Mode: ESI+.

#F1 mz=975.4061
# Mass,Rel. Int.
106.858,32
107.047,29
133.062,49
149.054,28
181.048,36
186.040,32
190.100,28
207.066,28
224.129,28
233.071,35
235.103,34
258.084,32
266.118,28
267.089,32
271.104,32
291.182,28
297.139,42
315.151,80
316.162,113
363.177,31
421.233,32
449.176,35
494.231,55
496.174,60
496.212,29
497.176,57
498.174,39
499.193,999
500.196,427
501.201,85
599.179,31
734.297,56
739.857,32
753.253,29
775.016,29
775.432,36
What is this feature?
[2M+Na]+ of C25H32O9; a weak lead is O=C(CCc1ccc(O)cc1)CC(CCc1ccc(O)cc1)OC1OC(CO)C(O)C(O)C1O or something close to it. This ion alone may not settle the call. Retention time: 192 s.

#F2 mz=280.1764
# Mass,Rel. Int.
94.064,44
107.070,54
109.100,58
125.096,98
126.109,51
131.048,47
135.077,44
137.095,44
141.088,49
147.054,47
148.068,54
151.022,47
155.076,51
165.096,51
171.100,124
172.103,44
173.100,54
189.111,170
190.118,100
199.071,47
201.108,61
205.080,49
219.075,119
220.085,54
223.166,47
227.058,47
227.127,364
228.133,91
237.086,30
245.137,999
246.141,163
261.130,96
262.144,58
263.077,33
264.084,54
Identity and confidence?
Tentatively the lipid MG 9:1;O2 (C12H22O6, [M+NH4]+). Retention time: 178 s.
Peak assignments: 107.070 C4H11O3+ | 109.100 C8H13+ | 125.096 C8H13O+ | 131.048 C9H7O+ | 137.095 C9H13O+ | 151.022 C4H7O6+ | 171.100 C9H15O3+ | 189.111 C9H17O4+ (loss of C3H9NO2) | 227.127 C12H19O4+ (loss of 2 H2O + NH3) | 245.137 C12H21O5+ (loss of H2O + NH3)

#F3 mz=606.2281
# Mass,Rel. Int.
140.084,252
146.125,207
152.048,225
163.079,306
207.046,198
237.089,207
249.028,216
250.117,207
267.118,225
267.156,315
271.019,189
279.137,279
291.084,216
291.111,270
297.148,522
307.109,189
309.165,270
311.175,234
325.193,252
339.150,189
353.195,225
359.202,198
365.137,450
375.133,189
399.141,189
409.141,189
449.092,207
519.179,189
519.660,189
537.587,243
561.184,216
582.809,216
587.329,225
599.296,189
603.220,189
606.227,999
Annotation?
Best ion formula, uncertain: C28H38NaO13+. What was isolated is the M+1 isotope of that ion. Retention time: 162 s.

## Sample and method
Source: Homo sapiens
Mass spectrometer: maXis
Preparation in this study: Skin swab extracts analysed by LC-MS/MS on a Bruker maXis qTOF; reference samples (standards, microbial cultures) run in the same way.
Material: skin swab
Study: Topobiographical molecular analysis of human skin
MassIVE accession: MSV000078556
